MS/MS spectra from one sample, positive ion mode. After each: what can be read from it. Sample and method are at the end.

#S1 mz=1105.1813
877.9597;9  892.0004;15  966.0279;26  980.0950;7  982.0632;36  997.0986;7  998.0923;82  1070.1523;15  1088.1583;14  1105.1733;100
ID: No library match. Formula: undetermined. Neutral losses: NH3 to 1088.1583, H2O + NH3 to 1070.1523. It comes off at 8.0 min.

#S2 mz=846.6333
184.0726;17[C5H15NO4P+]  787.5500;1  788.6146;100[C48H85O6P+•]  846.6375;69[C50H89NO7P+ (precursor)]
ID: C50H89NO7P+; most likely C50H88NO7P as [M+H]+. No structure assigned. It comes off at 7.2 min.

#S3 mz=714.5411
245.2274;2  293.2830;4[C20H37O+]  325.2799;3  336.1945;3  337.2736;49[C21H37O3+]  378.2790;23  460.2764;4  573.5225;14[C38H69O3+]  573.5434;1  714.5394;100[C40H77NO7P+ (precursor)]
ID: Ion formula probably C40H77NO7P+. It comes off at 6.9 min.

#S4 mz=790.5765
184.0729;23[C5H15NO4P+]  550.3271;1  649.5164;18  788.0286;1  790.5710;100[C46H81NO7P+ (precursor)]
ID: Probably PC O-38:7, C46H80NO7P, as [M+H]+. It comes off at 6.4 min.

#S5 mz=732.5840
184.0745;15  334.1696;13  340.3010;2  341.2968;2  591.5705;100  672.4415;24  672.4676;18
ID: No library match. Tentative formulas, best first: C41H83NO7P+ (score 0.11, explains 69%). Neutral losses: C2H8NO4P to 591.5705. It comes off at 7.8 min.

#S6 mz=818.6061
184.0738;22[C5H15NO4P+]  760.5831;16[C46H81O6P+•]  815.9678;1  818.6033;100[C48H85NO7P+ (precursor)]
ID: C48H85NO7P+; most likely C48H84NO7P as [M+H]+. No structure assigned. It comes off at 6.6 min.

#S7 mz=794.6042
184.0734;13[C5H15NO4P+]  653.5508;68  792.0375;1  794.5939;100
ID: C46H85NO7P+; most likely C46H84NO7P as [M+H]+. No structure assigned. It comes off at 7.0 min.

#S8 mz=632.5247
243.2113;4[C18H27+]  261.2215;7[C18H29O+]  263.2396;2  311.2618;3  335.2576;19[C21H35O3+]  337.2744;37[C21H37O3+]  339.2932;3  597.4840;100  615.4979;56[C39H67O5+]  632.5234;64[C39H70NO5+ (precursor)]
ID: The ion is C39H70NO5+. Likely class: Glycerolipids. It comes off at 7.0 min.

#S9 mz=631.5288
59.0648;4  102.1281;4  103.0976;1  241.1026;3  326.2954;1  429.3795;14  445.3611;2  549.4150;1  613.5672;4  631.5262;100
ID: Ion formula probably C38H72NaO5+. Another ion of the same compound would help confirm this. It comes off at 8.4 min.

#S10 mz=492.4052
60.0826;3  88.1144;1  102.1288;100[C6H16N+]  307.1124;2  325.2217;2  363.1683;10  369.0219;1  419.2264;5  475.2983;5  492.4059;29[C30H54NO4+ (precursor)]
ID: Ion formula probably C30H54NO4+. A better scan would help confirm this. It comes off at 8.4 min.

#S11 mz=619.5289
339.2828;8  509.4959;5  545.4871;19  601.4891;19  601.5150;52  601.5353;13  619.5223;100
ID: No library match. Tentative formulas, best first: C34H71N2O7+ (score 0.17, explains 74%). It comes off at 7.8 min.

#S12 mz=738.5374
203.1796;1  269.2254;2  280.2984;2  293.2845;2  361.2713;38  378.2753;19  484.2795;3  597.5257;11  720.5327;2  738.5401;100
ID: The ion is C42H77NO7P+. It comes off at 6.9 min.

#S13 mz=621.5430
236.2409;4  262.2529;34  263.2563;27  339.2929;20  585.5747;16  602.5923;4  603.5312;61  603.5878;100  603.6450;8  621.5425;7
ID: Ion formula probably C39H73O5+. Much of the strong signal is not assigned to this ion. It comes off at 8.1 min.

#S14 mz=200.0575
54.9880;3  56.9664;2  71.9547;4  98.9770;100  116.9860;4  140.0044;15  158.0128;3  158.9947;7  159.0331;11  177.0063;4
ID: Likely calcium adduct ion: CaC7H14NO3+. It comes off at 8.4 min.

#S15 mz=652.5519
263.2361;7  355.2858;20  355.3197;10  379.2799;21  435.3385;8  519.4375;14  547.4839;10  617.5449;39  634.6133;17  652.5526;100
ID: Ion formula probably C39H74NO6+. A better scan would help confirm this. It comes off at 8.1 min.

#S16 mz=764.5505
146.9820;1  184.0731;1  559.5059;1  579.5348;62  581.4908;2  623.4963;1  705.4816;19[C39H71NaO7P+]  734.5732;2  756.5510;2  764.5534;100[C42H80NNaO7P+ (precursor)]
ID: Probably PC O-34:3, C42H80NO7P, as [M+Na]+. Another ion of the same compound would help confirm this. It comes off at 6.5 min.

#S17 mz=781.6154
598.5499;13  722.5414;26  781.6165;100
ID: The ion is C43H87N2NaO6P+. A better scan would help confirm this. It comes off at 7.1 min.

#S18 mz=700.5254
263.2358;1  266.2838;2  279.2680;3[C19H35O+]  337.2739;75[C21H37O3+]  364.2619;35  438.2986;1  460.2835;5[C23H43NO6P+]  559.5073;24[C37H67O3+]  682.5178;3  700.5278;100[C39H75NO7P+ (precursor)]
ID: Tentatively the lipid PE O-34:3 (C39H74NO7P, [M+H]+). It comes off at 6.7 min.

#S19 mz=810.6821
184.0739;3  252.2695;1  264.2676;14[C18H34N+]  282.2785;2  600.6024;1  612.6054;11  630.6144;44[C46H78+•]  648.6274;8[C42H82NO3+]  792.6691;100[C48H90NO7+]
ID: Tentatively the lipid HexCer 42:2;O2 (C48H91NO8, [M+H]+). It comes off at 7.9 min.

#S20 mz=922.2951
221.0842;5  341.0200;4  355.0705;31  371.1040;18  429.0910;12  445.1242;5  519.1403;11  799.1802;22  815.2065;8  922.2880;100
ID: Reads as siloxane background ion. A better scan would help confirm this. It comes off at 8.4 min.

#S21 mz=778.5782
361.2742;4[C23H37O3+]  387.2881;22[C25H39O3+]  389.3048;3[C25H41O3+]  390.2799;1  392.2923;9[C20H43NO4P+]  418.3053;3  510.2942;2  580.5289;1  637.5541;27  778.5735;100[C45H81NO7P+ (precursor)]
ID: The ion is C45H81NO7P+. Likely class: Glycerophospholipids. It comes off at 7.3 min.

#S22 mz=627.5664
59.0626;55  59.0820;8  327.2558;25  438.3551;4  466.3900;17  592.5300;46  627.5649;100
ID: Ion formula probably C37H75N2O5+. Another ion of the same compound would help confirm this. It comes off at 7.9 min.

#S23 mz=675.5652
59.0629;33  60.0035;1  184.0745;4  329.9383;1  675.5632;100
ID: Ion formula probably C41H75N2O5+. Another ion of the same compound would help confirm this. It comes off at 7.4 min.

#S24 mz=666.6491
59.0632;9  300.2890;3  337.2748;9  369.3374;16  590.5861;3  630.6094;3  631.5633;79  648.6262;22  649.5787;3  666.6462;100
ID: Reads as inorganic or metal-containing ion. A better scan would help confirm this. It comes off at 8.3 min.

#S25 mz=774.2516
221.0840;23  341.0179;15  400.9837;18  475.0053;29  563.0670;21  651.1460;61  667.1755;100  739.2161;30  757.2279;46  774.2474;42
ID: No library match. Formula: undetermined. Neutral losses: NH3 to 757.2279, H2O + NH3 to 739.2161. It comes off at 8.1 min.

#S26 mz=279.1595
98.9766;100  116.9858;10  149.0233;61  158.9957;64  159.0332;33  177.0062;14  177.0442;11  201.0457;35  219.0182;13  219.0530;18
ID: Likely calcium adduct ion: CaC10H27N2O4+. It comes off at 8.4 min.

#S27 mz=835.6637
652.5988;11  776.5907;21[C44H84NNaO6P+]  832.9767;1  835.6643;100[C47H93N2NaO6P+ (precursor)]
ID: Probably SM 42:2;O2, C47H93N2O6P, as [M+Na]+. It comes off at 7.9 min.

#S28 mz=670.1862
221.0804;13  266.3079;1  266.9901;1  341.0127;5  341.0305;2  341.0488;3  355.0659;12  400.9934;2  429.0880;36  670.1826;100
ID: Reads as siloxane background ion. It comes off at 8.0 min.

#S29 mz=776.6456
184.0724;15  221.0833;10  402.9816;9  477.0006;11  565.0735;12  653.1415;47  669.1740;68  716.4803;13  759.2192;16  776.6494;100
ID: Ion formula probably C44H91NO7P+. Much of the strong signal is not assigned to this ion. It comes off at 8.0 min.

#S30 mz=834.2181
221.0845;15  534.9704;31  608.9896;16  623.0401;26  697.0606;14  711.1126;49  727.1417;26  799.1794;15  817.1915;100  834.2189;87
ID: Reads as siloxane background ion. A better scan would help confirm this. It comes off at 7.6 min.

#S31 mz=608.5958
224.2389;3  236.2378;32[C16H30N+]  250.2529;11[C17H32N+]  254.2467;5[C16H32NO+]  268.2656;2  354.3669;4  560.5740;3  572.5790;11[C39H74NO+]  590.5875;100[C39H76NO2+]  608.5992;19[C39H78NO3+ (precursor)]
ID: Tentatively the lipid Cer 39:1;O2 (C39H77NO3, [M+H]+). It comes off at 8.3 min.

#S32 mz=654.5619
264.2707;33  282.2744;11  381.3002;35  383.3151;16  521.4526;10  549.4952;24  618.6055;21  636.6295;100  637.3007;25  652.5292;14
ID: Ion formula probably C39H76NO6+. A better scan would help confirm this. It comes off at 8.5 min.

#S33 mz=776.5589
184.0730;2  294.3142;1  307.2990;2[C21H39O+]  385.2733;47  392.2914;22[C20H43NO4P+]  466.3302;1  508.2803;3[C27H43NO6P+]  635.5375;13  758.5468;2  776.5583;100[C45H79NO7P+ (precursor)]
ID: Tentatively the lipid PE O-40:7 (C45H78NO7P, [M+H]+). It comes off at 7.2 min.

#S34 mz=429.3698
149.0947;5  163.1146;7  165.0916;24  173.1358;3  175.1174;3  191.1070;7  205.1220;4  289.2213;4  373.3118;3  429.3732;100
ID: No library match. Tentative formulas, best first: C29H49O2+ (score 0.31, explains 46%); C24H49N2O4+ (score 0.09, explains 51%). It comes off at 8.1 min.

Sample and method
This injection: run type: pooled QC; method: positive mode
Dataset: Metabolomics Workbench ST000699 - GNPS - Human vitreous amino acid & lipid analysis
